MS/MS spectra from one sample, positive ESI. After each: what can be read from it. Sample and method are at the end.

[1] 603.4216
Intense [> 50 %] | 603.4211 [precursor],230.0421 [C9H10O7+•]
Faint [≤ 15 %] | 585.4077 [C31H57N2O8+ loss of H2O],560.8423,529.7103,180.2246,148.9814,140.0677,134.8194,81.0700 [C6H9+],76.0419
Assignment: Best ion formula, uncertain: C31H59N2O9+. This ion alone may not settle the call. RT = 368 s

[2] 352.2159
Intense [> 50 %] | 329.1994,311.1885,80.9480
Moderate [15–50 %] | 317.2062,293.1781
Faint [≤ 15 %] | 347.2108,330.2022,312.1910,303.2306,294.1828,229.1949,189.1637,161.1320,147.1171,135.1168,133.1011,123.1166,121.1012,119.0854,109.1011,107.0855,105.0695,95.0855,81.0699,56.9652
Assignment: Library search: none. Formula: undetermined. Small ions: 121.1012 C9H13+, 119.0854 C9H11+, 95.0855 C7H11+, 81.0699 C6H9+. RT = 370 s

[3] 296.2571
Intense [> 50 %] | 237.2210 [C16H29O+ loss of C2H5NO],219.2106 [C16H27+ loss of C2H7NO2],149.1324 [C11H17+],135.1166 [C10H15+],97.1011 [C7H13+],83.0856 [C6H11+],81.0699 [C6H9+],71.0857 [C5H11+],69.0701 [C5H9+],57.0703 [C4H9+]
Moderate [15–50 %] | 255.2314 [C16H31O2+ loss of C2H3N],167.1429 [C11H19O+],163.1479 [C12H19+],153.1272 [C10H17O+],139.1116 [C9H15O+],125.0960 [C8H13O+],123.1166 [C9H15+],121.1010 [C9H13+],111.1166 [C8H15+],111.0803 [C7H11O+],109.1011 [C8H13+],107.0854 [C8H11+],97.0647 [C6H9O+],95.0854 [C7H11+],93.0698 [C7H9+],85.1012 [C6H13+],67.0545 [C5H7+],55.0546 [C4H7+]
Assignment: Best ion formula, uncertain: C18H34NO2+. RT = 371 s

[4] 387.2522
Intense [> 50 %] | 137.0597 [C8H9O2+]
Moderate [15–50 %] | 175.1116 [C12H15O+],135.0805 [C9H11O+]
Faint [≤ 15 %] | 387.2513 [precursor],341.3192,275.8052,189.1267 [C13H17O+],161.0958 [C11H13O+],138.0627,135.1165,121.1012,109.1014,95.0853
Assignment: Best ion formula, uncertain: C24H35O4+. RT = 373 s.
Chance of each structure for C24H34O4 [M+H]+: CCOC(=O)C=C(C)CCC=C(C)CCC=C(C)Cc1cc(OC)ccc1O (8%); CC(=O)OC(CC=C(C)C)C(C)=CCCC(C)=CCc1c(O)cc(C)cc1O (8%); C=C(C)C(CCC(C)=CCCC(C)=CC(=O)OCC)Oc1ccc(OC)cc1 (7%); CCC(CCC(O)(CC)CC)c1cccc(OCc2cccc(C(O)O)c2)c1 (4%); something else (73%)

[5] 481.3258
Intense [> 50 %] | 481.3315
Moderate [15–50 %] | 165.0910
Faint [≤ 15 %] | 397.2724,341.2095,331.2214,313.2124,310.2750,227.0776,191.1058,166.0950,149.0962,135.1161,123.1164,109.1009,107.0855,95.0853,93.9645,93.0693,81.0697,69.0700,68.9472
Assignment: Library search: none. Formula candidates: C26H45N2O6+ (88% of fragment height). Small ions: 149.0962 C10H13O+, 135.1161 C10H15+, 123.1164 C9H15+, 109.1009 C8H13+, 107.0855 C8H11+, 95.0853 C7H11+, 93.0693 C7H9+, 81.0697 C6H9+, 69.0700 C5H9+. RT = 375 s

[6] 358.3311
Intense [> 50 %] | 340.3209 [C21H42NO2+ loss of H2O],76.0759 [C3H10NO+],58.0655 [C3H8N+]
Moderate [15–50 %] | 322.3101 [C21H40NO+ loss of 2 H2O]
Faint [≤ 15 %] | 341.3245,135.1166 [C10H15+],121.1011,109.1012,95.0853 [C7H11+],83.0855,81.0699 [C6H9+]
Assignment: [M+H]+ of C21H43NO3; a weak lead is 12-hydroxy-N-(2-hydroxypropyl)octadecanamide, CCCCCCC(O)CCCCCCCCCCC(=O)NCC(C)O or something close to it. Likely class: Fatty Acyls. RT = 377 s.
Chance of each structure for C21H43NO3 [M+H]+: 12-hydroxy-N-(2-hydroxypropyl)octadecanamide, CCCCCCC(O)CCCCCCCCCCC(=O)NCC(C)O (54%); 12-hydroxy-N-(3-hydroxypropyl)octadecanamide, CCCCCCC(O)CCCCCCCCCCC(=O)NCCCO (6%); something else (40%)

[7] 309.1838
Intense [> 50 %] | 294.1607 [C20H22O2+•]
Faint [≤ 15 %] | 309.1848 [precursor],295.1649,167.0888,95.0852 [C7H11+]
Assignment: Best ion formula, uncertain: C21H25O2+. RT = 379 s

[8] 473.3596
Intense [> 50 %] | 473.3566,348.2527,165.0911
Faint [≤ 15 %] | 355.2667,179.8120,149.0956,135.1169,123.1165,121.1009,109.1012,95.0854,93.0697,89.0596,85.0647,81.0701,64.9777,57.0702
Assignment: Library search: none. Formula: undetermined. Small ions: 135.1169 C10H15+, 123.1165 C9H15+, 121.1009 C9H13+, 109.1012 C8H13+, 95.0854 C7H11+, 93.0697 C7H9+, 89.0596 C4H9O2+, 81.0701 C6H9+, 57.0702 C4H9+. RT = 387 s

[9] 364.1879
Intense [> 50 %] | 364.1880 [precursor]
Faint [≤ 15 %] | 346.2737,289.7833,273.1841 [C18H25O2+ loss of C3H2NNaO],263.1753,236.2062,227.1779,221.1653,209.1654,185.1312,171.1174 [C13H15+],161.1323 [C12H17+],149.0234 [C8H5O3+],133.1013 [C10H13+],121.1007 [C9H13+],95.0853 [C7H11+],93.0699 [C7H9+],90.9765,81.0700 [C6H9+],74.0967 [C4H12N+],67.0541 [C5H7+],57.0702 [C4H9+]
Assignment: The ion is C21H27NNaO3+. Likely class: Benzodioxoles. This ion alone may not settle the call. RT = 387 s

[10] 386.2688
Intense [> 50 %] | 386.2698 [precursor]
Moderate [15–50 %] | 123.0442 [C7H7O2+],109.1012 [C8H13+],95.0857 [C7H11+],86.0965 [C5H12N+]
Faint [≤ 15 %] | 367.3348,342.2064 [C21H28NO3+ loss of C3H8],338.3053,301.1780,299.3199,213.1635 [C16H21+],201.0074,163.1486 [C12H19+],163.0757 [C10H11O2+],149.1325 [C11H17+],147.1168 [C11H15+],135.1169 [C10H15+],126.0910 [C7H12NO+],112.0756 [C6H10NO+],107.0857 [C8H11+],85.1015 [C6H13+],85.0646 [C5H9O+],84.0810 [C5H10N+],81.0701 [C6H9+],77.8810,69.0702 [C5H9+],61.0660,60.0561
Assignment: Best ion formula, uncertain: C24H36NO3+. RT = 388 s

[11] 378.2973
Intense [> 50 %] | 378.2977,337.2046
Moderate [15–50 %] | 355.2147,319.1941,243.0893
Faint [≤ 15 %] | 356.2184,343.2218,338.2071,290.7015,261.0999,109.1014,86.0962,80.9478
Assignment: Best ion formula, uncertain: C21H41NNaO3+. This ion alone may not settle the call. Some main peaks are unassigned, so the spectrum may be mixed. RT = 389 s

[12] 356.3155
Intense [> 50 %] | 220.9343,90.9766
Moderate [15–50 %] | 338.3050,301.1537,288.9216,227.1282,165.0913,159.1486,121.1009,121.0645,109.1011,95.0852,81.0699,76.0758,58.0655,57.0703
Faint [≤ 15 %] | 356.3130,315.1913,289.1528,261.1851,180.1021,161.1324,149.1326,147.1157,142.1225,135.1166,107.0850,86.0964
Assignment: Best ion formula, uncertain: C21H42NO3+. Some main peaks are unassigned, so the spectrum may be mixed. RT = 389 s

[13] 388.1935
Intense [> 50 %] | 370.1834 [C22H28NO2S+ loss of H2O]
Moderate [15–50 %] | 388.1938 [precursor],328.1358 [C19H22NO2S+ loss of C3H8O],250.0896 [C13H16NO2S+]
Faint [≤ 15 %] | 371.1872,314.1208,290.1197,276.1039,274.0896 [C15H16NO2S+],264.1045 [C14H18NO2S+],191.1069,177.0912 [C11H13O2+],95.0855
Assignment: Best ion formula, uncertain: C22H30NO3S+. RT = 394 s

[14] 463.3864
Intense [> 50 %] | 463.3871 [precursor]
Faint [≤ 15 %] | 427.3225,251.2816,241.9671,238.8646,205.1217 [C13H17O2+],191.1064 [C12H15O2+],177.0915 [C11H13O2+],167.0694 [C9H11O3+],161.1319 [C12H17+],151.0753 [C9H11O2+],150.0991,149.0960 [C10H13O+],147.1171 [C11H15+],138.1158,137.0960 [C9H13O+],137.0591 [C8H9O2+],133.1013 [C10H13+],121.1018 [C9H13+],119.0855 [C9H11+],109.1012 [C8H13+],107.0853 [C8H11+],97.1010 [C7H13+],95.0853 [C7H11+],93.0700 [C7H9+],81.0699 [C6H9+],69.0702 [C5H9+],59.0496 [C3H7O+]
Assignment: C26H52N2NaO3+; most likely C26H52N2O3 as [M+Na]+. No structure assigned. This ion alone may not settle the call. RT = 395 s

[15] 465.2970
Intense [> 50 %] | 465.2973 [precursor]
Moderate [15–50 %] | 149.0961 [C10H13O+]
Faint [≤ 15 %] | 447.3463,411.3641,397.3776,382.2446,381.2386 [C23H34NaO3+ loss of C5H8O],316.2322,315.2294 [C19H32NaO2+],291.2303,163.1480,150.0999,147.1171,139.1118 [C9H15O+],133.1013 [C10H13+],123.1168 [C9H15+],121.1012 [C9H13+],119.0861,109.1011 [C8H13+],97.1009,95.0855,93.0699,83.0857,81.0699 [C6H9+],69.0702 [C5H9+],67.0544,60.0560,59.0495 [C3H7O+]
Assignment: Best ion formula, uncertain: C28H42NaO4+. This ion alone may not settle the call. RT = 397 s

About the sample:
Sample origin: Homo sapiens
Acquired on: Q Exactive
Study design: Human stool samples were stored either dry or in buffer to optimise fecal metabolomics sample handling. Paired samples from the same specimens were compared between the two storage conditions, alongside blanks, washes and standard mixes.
Method: C18 RP UHPLC positive, Q Exactive
Treatment: stored dry (no buffer)
Material: stool
Data set: Neurogerm Core buffer-stored samples.
Accession: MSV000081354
